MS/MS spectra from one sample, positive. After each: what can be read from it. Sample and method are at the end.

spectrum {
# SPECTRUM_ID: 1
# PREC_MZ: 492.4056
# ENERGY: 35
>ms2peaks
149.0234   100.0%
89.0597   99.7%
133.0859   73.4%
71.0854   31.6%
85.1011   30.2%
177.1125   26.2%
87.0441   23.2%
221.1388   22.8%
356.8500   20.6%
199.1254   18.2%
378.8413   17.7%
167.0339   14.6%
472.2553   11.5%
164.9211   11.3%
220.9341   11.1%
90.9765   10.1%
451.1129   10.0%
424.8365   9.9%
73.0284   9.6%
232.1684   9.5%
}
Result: Small ions: 89.0597 C4H9O2+, 87.0441 C4H7O2+, 85.1011 C6H13+, 73.0284 C3H5O2+, 71.0854 C5H11+. The spectrum may be mixed. tR 5.6 min.

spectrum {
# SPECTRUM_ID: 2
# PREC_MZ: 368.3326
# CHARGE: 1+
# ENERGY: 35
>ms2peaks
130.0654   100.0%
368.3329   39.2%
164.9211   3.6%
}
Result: Small ions: 130.0654 C9H8N+. Tentative formulas, best first: C26H42N+, score 0.54. tR 5.6 min.

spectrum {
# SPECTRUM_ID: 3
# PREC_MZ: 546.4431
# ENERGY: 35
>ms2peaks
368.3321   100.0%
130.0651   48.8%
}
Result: Small ions: 130.0651 C9H8N+. Tentative formulas, best first: C34H61NO2P+, score 0.12. tR 5.6 min.

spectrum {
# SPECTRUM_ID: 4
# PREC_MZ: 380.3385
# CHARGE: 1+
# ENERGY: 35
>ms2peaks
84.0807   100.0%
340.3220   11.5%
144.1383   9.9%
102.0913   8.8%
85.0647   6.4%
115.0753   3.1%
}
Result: Small ions: 144.1383 C8H18NO+, 102.0913 C5H12NO+, 85.0647 C5H9O+, 84.0807 C5H10N+. tR 5.6 min.

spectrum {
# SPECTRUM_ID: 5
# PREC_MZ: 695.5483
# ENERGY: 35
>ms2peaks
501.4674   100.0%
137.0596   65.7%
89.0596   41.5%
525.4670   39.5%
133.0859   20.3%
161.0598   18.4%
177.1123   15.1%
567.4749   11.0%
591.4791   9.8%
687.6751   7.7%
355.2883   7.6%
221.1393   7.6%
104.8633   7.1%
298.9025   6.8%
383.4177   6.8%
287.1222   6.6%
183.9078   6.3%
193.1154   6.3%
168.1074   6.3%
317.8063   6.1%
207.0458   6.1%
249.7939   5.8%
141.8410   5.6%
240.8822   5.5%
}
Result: Small ions: 89.0596 C4H9O2+. The spectrum may be mixed. tR 5.6 min.

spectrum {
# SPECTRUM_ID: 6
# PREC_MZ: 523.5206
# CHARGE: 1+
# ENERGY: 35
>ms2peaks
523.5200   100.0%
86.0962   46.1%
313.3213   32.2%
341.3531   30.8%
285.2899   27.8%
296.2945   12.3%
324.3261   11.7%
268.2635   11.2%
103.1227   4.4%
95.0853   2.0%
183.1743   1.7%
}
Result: Tentatively N-[5-(tetradecanoylamino)pentyl]tetradecanamide, CCCCCCCCCCCCCC(=O)NCCCCCNC(=O)CCCCCCCCCCCCC or a related isomer (C33H66N2O2, [M+H]+). Confidence 0.55. tR 5.7 min.
Ranked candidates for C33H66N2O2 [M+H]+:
  N-[5-(tetradecanoylamino)pentyl]tetradecanamide, CCCCCCCCCCCCCC(=O)NCCCCCNC(=O)CCCCCCCCCCCCC: 55%
  none of these: 45%
Peak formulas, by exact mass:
  86.0962: C5H12N+
  95.0853: C7H11+
  103.1227: C5H15N2+
  268.2635: C17H34NO+
  285.2899: C17H37N2O+
  296.2945: C19H38NO+
  313.3213: C19H41N2O+
  324.3261: C21H42NO+
  341.3531: C21H45N2O+
  523.5200: precursor

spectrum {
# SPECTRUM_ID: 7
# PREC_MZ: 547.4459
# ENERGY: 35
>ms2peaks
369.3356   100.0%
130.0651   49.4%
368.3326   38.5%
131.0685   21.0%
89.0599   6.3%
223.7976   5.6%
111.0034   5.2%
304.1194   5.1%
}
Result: Small ions: 130.0651 C9H8N+, 89.0599 C4H9O2+. tR 5.7 min.

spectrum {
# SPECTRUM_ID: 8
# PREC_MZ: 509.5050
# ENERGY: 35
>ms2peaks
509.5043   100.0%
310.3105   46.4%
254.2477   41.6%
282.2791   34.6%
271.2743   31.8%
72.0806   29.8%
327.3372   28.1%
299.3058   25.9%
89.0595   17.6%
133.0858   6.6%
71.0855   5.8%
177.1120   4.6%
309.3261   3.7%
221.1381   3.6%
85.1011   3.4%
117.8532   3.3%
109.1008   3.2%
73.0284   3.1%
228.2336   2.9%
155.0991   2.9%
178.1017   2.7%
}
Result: Ion formula probably C32H65N2O2+. The call may need more than this one scan. Confidence 0.69. tR 5.7 min.
Ranked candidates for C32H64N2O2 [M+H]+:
  N-[2-(tetradecanoylamino)ethyl]hexadecanamide, CCCCCCCCCCCCCCCC(=O)NCCNC(=O)CCCCCCCCCCCCC: 38%
  none of these: 62%
Peak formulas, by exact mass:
  71.0855: C5H11+
  72.0806: C4H10N+
  73.0284: C3H5O2+
  85.1011: C6H13+
  109.1008: C8H13+
  254.2477: C16H32NO+
  271.2743: C16H35N2O+
  282.2791: C18H36NO+
  299.3058: C18H39N2O+
  309.3261: C20H41N2+
  310.3105: C20H40NO+
  327.3372: C20H43N2O+
  509.5043: precursor

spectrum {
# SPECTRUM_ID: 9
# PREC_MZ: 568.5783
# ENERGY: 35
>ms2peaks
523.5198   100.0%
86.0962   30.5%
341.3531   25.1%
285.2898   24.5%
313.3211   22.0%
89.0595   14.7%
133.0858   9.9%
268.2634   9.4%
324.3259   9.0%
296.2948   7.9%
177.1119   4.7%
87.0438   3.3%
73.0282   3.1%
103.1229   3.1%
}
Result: Neutral losses: C2H7N to 523.5198. Small ions: 89.0595 C4H9O2+, 86.0962 C5H12N+. Tentative formulas, best first: C35H74N3O2+, score 0.33. The spectrum may be mixed. tR 5.7 min.

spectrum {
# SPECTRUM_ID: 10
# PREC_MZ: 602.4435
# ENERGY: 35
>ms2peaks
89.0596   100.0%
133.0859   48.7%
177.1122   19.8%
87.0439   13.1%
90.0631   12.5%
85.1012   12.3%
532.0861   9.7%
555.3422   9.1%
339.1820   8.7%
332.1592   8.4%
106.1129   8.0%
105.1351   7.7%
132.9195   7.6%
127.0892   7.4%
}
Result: Small ions: 89.0596 C4H9O2+, 87.0439 C4H7O2+, 85.1012 C6H13+. The spectrum may be mixed. tR 5.7 min.

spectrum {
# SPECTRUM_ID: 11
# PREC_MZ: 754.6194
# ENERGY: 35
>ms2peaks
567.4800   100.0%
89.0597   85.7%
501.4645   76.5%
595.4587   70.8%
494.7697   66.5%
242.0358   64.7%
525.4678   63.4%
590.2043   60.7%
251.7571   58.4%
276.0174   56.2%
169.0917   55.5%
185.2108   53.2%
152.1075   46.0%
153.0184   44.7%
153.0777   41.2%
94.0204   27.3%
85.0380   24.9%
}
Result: Small ions: 152.1075 C9H14NO+, 89.0597 C4H9O2+. tR 5.8 min.

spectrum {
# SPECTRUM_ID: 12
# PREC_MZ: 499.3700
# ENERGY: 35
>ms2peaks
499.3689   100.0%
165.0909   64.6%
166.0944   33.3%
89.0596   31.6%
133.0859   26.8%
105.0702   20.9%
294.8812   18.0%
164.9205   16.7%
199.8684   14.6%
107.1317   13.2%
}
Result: Small ions: 105.0702 C8H9+, 89.0596 C4H9O2+. tR 5.8 min.

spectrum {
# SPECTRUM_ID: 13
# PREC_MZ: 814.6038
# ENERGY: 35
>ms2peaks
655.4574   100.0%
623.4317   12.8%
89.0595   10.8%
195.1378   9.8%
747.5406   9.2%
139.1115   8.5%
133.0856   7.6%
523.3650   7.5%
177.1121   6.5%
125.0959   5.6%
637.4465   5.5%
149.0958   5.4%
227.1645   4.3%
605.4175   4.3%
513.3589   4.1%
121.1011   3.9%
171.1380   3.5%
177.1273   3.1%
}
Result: Small ions: 149.0958 C10H13O+, 139.1115 C9H15O+, 125.0959 C8H13O+, 89.0595 C4H9O2+. The spectrum may be mixed. tR 5.8 min.

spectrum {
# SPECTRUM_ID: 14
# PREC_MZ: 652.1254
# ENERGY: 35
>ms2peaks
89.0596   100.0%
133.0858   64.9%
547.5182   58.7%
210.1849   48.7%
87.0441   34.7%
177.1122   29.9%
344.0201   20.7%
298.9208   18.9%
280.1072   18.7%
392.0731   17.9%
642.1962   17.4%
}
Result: Small ions: 89.0596 C4H9O2+, 87.0441 C4H7O2+. The spectrum may be mixed. tR 5.8 min.

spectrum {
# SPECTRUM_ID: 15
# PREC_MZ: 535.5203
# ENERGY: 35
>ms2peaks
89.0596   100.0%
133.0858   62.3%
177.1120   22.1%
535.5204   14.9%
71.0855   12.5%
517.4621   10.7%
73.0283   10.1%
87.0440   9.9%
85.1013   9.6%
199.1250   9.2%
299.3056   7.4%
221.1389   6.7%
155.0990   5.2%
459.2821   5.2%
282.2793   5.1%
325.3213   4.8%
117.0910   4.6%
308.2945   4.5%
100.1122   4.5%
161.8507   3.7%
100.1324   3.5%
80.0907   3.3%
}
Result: Small ions: 89.0596 C4H9O2+, 87.0440 C4H7O2+, 85.1013 C6H13+, 73.0283 C3H5O2+, 71.0855 C5H11+. tR 5.8 min.

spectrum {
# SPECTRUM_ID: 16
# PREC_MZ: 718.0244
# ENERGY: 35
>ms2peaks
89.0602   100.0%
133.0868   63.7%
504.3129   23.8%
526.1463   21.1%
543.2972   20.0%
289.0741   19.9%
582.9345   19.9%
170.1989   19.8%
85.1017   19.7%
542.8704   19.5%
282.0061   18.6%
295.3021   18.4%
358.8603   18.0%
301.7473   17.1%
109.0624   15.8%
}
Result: Small ions: 89.0602 C4H9O2+, 85.1017 C6H13+. The spectrum may be mixed. tR 5.8 min.

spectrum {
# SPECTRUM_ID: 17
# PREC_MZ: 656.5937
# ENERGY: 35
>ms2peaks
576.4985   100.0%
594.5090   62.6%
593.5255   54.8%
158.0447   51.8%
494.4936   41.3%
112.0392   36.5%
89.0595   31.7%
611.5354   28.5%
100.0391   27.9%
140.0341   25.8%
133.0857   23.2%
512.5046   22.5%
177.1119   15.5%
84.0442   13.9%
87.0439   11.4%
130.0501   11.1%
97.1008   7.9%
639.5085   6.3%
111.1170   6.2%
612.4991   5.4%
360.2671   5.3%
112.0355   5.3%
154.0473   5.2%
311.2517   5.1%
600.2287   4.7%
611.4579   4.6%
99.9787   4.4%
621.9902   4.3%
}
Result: Small ions: 158.0447 C6H8NO4+, 140.0341 C6H6NO3+, 130.0501 C5H8NO3+, 112.0392 C5H6NO2+, 111.1170 C8H15+, 100.0391 C4H6NO2+, 97.1008 C7H13+, 89.0595 C4H9O2+, 87.0439 C4H7O2+, 84.0442 C4H6NO+. The spectrum may be mixed. tR 5.9 min.

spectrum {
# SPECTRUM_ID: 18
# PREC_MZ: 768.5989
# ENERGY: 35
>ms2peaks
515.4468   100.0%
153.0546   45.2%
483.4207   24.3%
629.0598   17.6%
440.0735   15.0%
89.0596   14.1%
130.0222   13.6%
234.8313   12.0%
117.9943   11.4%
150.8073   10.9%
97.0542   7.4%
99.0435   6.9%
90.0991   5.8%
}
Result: Small ions: 153.0546 C8H9O3+, 89.0596 C4H9O2+. tR 5.9 min.

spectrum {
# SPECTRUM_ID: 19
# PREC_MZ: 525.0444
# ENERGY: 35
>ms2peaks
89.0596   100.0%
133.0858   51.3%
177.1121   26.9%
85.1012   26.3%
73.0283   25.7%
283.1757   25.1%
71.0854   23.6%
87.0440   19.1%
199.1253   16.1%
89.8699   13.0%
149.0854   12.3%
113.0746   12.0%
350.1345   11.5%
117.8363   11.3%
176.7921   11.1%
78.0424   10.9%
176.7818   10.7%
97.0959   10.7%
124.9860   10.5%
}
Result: Small ions: 89.0596 C4H9O2+, 87.0440 C4H7O2+, 85.1012 C6H13+, 73.0283 C3H5O2+, 71.0854 C5H11+. The spectrum may be mixed. tR 5.9 min.

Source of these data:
Organism or sample type: Homo sapiens
Mass spectrometer: Obitrap ID-X Tribrid
Material: tibial bone
Clinical group: deceased body donor
Method: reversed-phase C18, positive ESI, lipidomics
Decomposition stage: Skeletonised
Time: 834 days post-mortem
Data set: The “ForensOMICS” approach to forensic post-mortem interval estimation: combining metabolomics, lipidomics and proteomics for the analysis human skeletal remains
